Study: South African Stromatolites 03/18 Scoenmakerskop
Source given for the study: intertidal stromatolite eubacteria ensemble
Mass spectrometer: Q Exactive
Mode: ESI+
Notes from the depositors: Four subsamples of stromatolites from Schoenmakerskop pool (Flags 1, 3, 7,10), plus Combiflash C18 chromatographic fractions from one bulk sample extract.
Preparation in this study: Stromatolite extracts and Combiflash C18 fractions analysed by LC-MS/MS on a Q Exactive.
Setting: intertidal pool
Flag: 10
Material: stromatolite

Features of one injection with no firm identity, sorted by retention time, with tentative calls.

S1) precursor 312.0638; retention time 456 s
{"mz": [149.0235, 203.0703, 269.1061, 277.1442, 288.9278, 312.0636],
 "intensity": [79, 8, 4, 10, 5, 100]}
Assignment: Tentative formulas, best first: C14H15ClNO5+ (61% of fragment height).

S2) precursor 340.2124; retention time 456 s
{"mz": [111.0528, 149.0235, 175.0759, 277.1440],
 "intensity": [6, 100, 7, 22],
 "annotation": ["", "C8H5O3+ (loss of C10H25NO2)", "C11H11O2+ (loss of C7H19NO3)", "C16H21O4+ (loss of C2H9NO)"]}
Assignment: Ion formula probably C18H30NO5+. Class: Benzene and substituted derivatives.
Chance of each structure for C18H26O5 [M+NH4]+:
6-Hydroxy Monopropylheptylphthalate, CCCC(CCCC(C)O)COC(=O)c1ccccc1C(=O)O (12%)
2-(9-hydroxydecoxycarbonyl)benzoic acid, CC(O)CCCCCCCCOC(=O)c1ccccc1C(=O)O (4%)
other (84%)

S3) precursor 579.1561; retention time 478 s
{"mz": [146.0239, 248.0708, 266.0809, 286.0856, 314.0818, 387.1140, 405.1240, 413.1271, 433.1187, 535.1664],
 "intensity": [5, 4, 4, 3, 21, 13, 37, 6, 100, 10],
 "annotation": ["", "", "", "", "C20H12NO3+", "C26H15N2O2+ (loss of C10H8O4)", "C26H17N2O3+ (loss of C10H6O3)", "C28H17N2O2+ (loss of C8H6O4)", "C27H17N2O4+ (loss of C9H6O2)", "C35H23N2O4+ (loss of CO2)"]}
Assignment: Ion formula probably C36H23N2O6+.

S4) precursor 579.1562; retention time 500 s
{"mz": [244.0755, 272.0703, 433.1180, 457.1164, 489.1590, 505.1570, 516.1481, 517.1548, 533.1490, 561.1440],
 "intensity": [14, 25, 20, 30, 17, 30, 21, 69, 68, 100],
 "annotation": ["C17H10NO+", "C18H10NO2+", "C27H17N2O4+ (loss of C9H6O2)", "", "C34H21N2O2+ (loss of C2H2O4)", "C34H21N2O3+ (loss of C2H2O3)", "C35H20N2O3+•", "C35H21N2O3+ (loss of CH2O3)", "C35H21N2O4+ (loss of CH2O2)", "C36H21N2O5+ (loss of H2O)"]}
Assignment: Ion C36H23N2O6+, likely [M+H]+ of C36H22N2O6; structure open.

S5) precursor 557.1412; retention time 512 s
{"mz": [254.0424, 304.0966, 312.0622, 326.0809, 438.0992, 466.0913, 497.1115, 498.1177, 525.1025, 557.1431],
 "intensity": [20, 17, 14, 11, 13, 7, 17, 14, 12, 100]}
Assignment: Tentative formulas, best first: C27H29N2O7S2+ (81% of fragment height).

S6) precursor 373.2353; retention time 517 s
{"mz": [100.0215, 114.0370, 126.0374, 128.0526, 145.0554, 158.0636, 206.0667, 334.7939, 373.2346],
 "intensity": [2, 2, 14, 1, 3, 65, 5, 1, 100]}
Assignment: Ion formula C21H34NaO4+; adduct and structure open. Another ion of the same compound would help confirm this.

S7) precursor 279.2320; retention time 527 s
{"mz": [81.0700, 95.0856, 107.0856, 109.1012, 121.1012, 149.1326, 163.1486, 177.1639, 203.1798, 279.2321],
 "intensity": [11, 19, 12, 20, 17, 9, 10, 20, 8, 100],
 "annotation": ["C6H9+ (loss of C12H22O2)", "C7H11+ (loss of C11H20O2)", "C8H11+ (loss of C10H20O2)", "C8H13+ (loss of C10H18O2)", "C9H13+ (loss of C9H18O2)", "C11H17+ (loss of C7H14O2)", "C12H19+ (loss of C6H12O2)", "C13H21+ (loss of C5H10O2)", "C15H23+ (loss of C3H8O2)", "C18H31O2+ (precursor)"]}
Assignment: Likely the lipid FA 18:3 (C18H30O2, [M+H]+).

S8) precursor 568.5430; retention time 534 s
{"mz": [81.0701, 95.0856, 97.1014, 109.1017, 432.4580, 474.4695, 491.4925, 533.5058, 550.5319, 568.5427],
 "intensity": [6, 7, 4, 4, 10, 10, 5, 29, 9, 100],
 "annotation": ["C6H9+", "C7H11+", "C7H13+", "C8H13+", "C30H58N+ (loss of C4H12N2O3)", "C32H60NO+ (loss of C2H10N2O2)", "C32H63N2O+ (loss of C2H7NO2)", "C34H65N2O2+ (loss of H2O + NH3)", "C34H68N3O2+ (loss of H2O)", "C34H70N3O3+ (precursor)"]}
Assignment: Ion formula probably C34H70N3O3+.

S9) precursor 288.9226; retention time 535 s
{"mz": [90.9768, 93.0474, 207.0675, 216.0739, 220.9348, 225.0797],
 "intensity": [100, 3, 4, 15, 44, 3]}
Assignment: Likely inorganic or metal-containing ion.

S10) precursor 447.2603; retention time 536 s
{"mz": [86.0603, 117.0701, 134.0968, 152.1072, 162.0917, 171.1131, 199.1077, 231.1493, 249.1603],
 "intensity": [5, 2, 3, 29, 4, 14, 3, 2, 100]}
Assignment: Fragments with one fitting formula: 171.1131 C8H15N2O2+, 152.1072 C9H14NO+, 86.0603 C4H8NO+. Tentative formulas, best first: C23H35N4O5+ (93% of fragment height).

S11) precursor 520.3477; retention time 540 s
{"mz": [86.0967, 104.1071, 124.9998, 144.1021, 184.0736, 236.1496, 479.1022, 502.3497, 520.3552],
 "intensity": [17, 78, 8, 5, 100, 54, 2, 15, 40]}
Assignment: Fragments with one fitting formula: 104.1071 C5H14NO+, 86.0967 C5H12N+. Commonly read as 104.1071 (choline), though other structures fit.

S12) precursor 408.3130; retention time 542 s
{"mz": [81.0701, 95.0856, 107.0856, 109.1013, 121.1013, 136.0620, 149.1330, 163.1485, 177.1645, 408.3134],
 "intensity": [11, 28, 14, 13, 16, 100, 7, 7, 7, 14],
 "annotation": ["C6H9+", "C7H11+", "C8H11+", "C8H13+", "C9H13+", "C5H6N5+", "C11H17+", "C12H19+", "C13H21+", "C25H38N5+ (precursor)"]}
Assignment: Ion C25H38N5+, likely [M+H]+ of C25H37N5; structure open.
Chance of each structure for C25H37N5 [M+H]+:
C=C1CCC2C(C)(C)CCCC2(C)C1CCC(C)=CCn1cnc2ncnc(N)c21 (in silico) (7%)
CC(C)=CCCC(C)=CCCC(C)=CCCC(C)=CCn1cnc2ncnc(N)c21 (5%)
CC(=CCn1cnc2ncnc(N)c21)CCC1(C)C(C)CCC2(C)C(C)=CCCC21 (in silico) (4%)
CC(=CCn1cnc2ncnc(N)c21)CCC1(C)C2=CCCC(C)(C)C2CCC1C (in silico) (3%)
other (81%)

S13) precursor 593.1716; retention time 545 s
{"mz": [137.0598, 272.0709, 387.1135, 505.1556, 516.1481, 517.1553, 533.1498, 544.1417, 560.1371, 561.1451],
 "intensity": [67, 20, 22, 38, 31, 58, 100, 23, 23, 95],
 "annotation": ["C8H9O2+", "C18H10NO2+", "C26H15N2O2+", "C34H21N2O3+ (loss of C3H4O3)", "C35H20N2O3+•", "C35H21N2O3+ (loss of C2H4O3)", "C35H21N2O4+ (loss of C2H4O2)", "C36H20N2O4+•", "C36H20N2O5+•", "C36H21N2O5+ (loss of CH4O)"]}
Assignment: Ion formula probably C37H25N2O6+.

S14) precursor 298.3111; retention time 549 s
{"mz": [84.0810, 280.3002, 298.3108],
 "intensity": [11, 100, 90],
 "annotation": ["C5H10N+", "C19H38N+ (loss of H2O)", "C19H40NO+ (precursor)"]}
Assignment: Ion C19H40NO+, likely [M+H]+ of C19H39NO; structure open.

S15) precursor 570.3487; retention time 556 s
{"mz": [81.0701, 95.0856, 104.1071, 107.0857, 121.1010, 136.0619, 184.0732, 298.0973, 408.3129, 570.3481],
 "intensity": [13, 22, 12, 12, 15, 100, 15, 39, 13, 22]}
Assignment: Fragments with one fitting formula: 136.0619 C5H6N5+, 121.1010 C9H13+, 107.0857 C8H11+, 104.1071 C5H14NO+, 95.0856 C7H11+, 81.0701 C6H9+. Commonly read as 136.0619 (protonated adenine), though other structures fit.

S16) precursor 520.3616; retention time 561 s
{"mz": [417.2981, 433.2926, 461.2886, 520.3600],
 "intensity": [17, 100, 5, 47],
 "annotation": ["C24H42NaO4+ (loss of C4H9NO2)", "C24H42NaO5+ (loss of C4H9NO)", "C25H42NaO6+ (loss of C3H9N)", "C28H51NNaO6+ (precursor)"]}
Assignment: Ion formula probably C28H51NNaO6+. A better scan would help confirm this.

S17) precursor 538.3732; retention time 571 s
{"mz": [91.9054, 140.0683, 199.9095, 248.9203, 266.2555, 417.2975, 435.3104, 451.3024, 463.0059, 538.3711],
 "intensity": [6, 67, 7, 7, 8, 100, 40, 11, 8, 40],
 "annotation": ["", "C5H11NNaO2+", "", "", "", "C24H42NaO4+ (loss of C4H11NO3)", "", "C24H44NaO6+ (loss of C4H9NO)", "", "C28H53NNaO7+ (precursor)"]}
Assignment: Tentatively LDGCC 18:1, CCCCCCCCC=CCCCCCCCC(=O)OCC(O)COC(OCC[N+](C)(C)C)C(=O)[O-] or a related isomer (C28H53NO7, [M+Na]+). Another ion of the same compound would help confirm this.

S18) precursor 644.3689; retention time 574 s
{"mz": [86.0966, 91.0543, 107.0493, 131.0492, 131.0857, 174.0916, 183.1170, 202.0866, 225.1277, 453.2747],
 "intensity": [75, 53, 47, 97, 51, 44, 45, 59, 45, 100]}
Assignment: Fragments with one fitting formula: 131.0857 C10H11+, 107.0493 C7H7O+, 91.0543 C7H7+, 86.0966 C5H12N+. Commonly read as 91.0543 (benzyl or tropylium), 86.0966 (leucine or isoleucine immonium), though other structures fit.

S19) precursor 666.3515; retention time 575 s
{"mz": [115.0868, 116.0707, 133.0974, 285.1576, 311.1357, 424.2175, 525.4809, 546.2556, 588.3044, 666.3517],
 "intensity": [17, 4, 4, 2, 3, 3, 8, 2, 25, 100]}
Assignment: Losses from the precursor: C6H6 to 588.3044. Fragments with one fitting formula: 133.0974 C5H13N2O2+, 116.0707 C5H10NO2+, 115.0868 C5H11N2O+.

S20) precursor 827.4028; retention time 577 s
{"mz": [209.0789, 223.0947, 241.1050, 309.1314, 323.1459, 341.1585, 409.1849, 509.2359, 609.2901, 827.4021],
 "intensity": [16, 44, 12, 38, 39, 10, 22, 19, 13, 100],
 "annotation": ["C9H14NaO4+", "C10H16NaO4+", "C10H18NaO5+", "C14H22NaO6+", "C15H24NaO6+", "", "", "C24H38NaO10+", "", "C39H64NaO17+ (precursor)"]}
Assignment: Ion C39H64NaO17+, likely [M+Na]+ of C39H64O17; structure open.

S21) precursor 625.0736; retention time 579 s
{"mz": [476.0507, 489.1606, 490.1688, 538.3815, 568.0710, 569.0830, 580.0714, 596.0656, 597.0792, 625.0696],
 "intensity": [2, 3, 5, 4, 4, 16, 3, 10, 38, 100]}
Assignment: Losses from the precursor: CO to 597.0792.

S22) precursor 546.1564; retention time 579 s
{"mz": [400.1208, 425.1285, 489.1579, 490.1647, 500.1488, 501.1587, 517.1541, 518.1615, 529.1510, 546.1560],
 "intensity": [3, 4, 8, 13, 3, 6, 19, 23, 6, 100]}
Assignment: Losses from the precursor: CO to 518.1615, CH2O2 to 500.1488. Tentative formulas, best first: C28H29NNaO7S+ (96% of fragment height).

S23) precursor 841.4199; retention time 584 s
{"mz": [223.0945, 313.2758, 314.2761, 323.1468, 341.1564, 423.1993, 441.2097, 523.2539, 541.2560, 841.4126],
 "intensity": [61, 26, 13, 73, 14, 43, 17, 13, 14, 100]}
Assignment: Not annotated.

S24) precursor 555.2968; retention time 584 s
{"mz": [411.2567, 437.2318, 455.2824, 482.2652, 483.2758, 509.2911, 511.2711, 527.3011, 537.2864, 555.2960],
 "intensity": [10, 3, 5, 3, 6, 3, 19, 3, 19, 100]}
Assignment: Losses from the precursor: H2O to 537.2864, CO to 527.3011, CH2O2 to 509.2911. Tentative formulas, best first: C33H39N4O4+ (76% of fragment height).

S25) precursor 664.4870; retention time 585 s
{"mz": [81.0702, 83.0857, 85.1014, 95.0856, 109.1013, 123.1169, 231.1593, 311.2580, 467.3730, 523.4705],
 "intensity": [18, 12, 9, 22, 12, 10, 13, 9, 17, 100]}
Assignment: Fragments with one fitting formula: 123.1169 C9H15+, 109.1013 C8H13+, 95.0856 C7H11+, 85.1014 C6H13+, 83.0857 C6H11+, 81.0702 C6H9+.

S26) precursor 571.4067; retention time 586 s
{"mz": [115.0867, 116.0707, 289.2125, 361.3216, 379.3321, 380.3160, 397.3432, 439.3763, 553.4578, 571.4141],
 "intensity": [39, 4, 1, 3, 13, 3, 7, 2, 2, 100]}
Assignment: Fragments with one fitting formula: 116.0707 C5H10NO2+, 115.0867 C5H11N2O+. Tentative formulas, best first: C29H55N4O7+ (93% of fragment height).

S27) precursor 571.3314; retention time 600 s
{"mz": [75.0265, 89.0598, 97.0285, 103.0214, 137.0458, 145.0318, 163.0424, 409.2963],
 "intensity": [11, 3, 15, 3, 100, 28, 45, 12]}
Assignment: Fragments with one fitting formula: 137.0458 C5H5N4O+, 97.0285 C5H5O2+.

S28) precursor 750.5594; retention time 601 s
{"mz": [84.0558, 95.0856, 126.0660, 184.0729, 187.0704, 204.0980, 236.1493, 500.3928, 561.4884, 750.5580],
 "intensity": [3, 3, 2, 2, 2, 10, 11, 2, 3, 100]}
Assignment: Fragments with one fitting formula: 126.0660 C5H8N3O+, 95.0856 C7H11+, 84.0558 C3H6N3+.

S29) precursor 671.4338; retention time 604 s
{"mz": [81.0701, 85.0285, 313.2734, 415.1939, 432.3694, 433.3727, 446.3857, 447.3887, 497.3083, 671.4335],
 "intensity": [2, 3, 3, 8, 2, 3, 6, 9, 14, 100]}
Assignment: Fragments with one fitting formula: 85.0285 C4H5O2+, 81.0701 C6H9+.

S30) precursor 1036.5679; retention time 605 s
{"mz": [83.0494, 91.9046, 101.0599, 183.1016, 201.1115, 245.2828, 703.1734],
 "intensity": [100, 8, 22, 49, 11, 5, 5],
 "annotation": ["C5H7O+", "", "C5H9O2+", "C10H15O3+", "C10H17O4+", "", ""]}
Assignment: Ion formula probably C50H86NO21+.

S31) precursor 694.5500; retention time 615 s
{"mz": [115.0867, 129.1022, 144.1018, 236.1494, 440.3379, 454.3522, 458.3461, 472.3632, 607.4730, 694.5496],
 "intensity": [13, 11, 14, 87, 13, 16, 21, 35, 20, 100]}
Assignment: Fragments with one fitting formula: 129.1022 C6H13N2O+, 115.0867 C5H11N2O+.

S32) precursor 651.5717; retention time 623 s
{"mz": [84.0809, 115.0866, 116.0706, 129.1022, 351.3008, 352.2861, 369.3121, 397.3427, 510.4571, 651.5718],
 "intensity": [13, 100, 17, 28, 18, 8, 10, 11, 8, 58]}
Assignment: Fragments with one fitting formula: 129.1022 C6H13N2O+, 116.0706 C5H10NO2+, 115.0866 C5H11N2O+, 84.0809 C5H10N+.

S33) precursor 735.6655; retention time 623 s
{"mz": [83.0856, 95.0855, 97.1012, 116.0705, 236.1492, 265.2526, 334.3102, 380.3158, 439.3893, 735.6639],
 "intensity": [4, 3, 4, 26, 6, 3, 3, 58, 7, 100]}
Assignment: Fragments with one fitting formula: 116.0705 C5H10NO2+, 97.1012 C7H13+, 95.0855 C7H11+, 83.0856 C6H11+. Tentative formulas, best first: C45H87N2O5+ (94% of fragment height).

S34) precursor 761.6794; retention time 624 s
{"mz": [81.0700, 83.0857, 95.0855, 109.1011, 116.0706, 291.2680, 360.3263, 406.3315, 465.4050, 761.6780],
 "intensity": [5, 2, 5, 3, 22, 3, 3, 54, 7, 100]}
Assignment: Fragments with one fitting formula: 116.0706 C5H10NO2+, 109.1011 C8H13+, 95.0855 C7H11+, 81.0700 C6H9+.
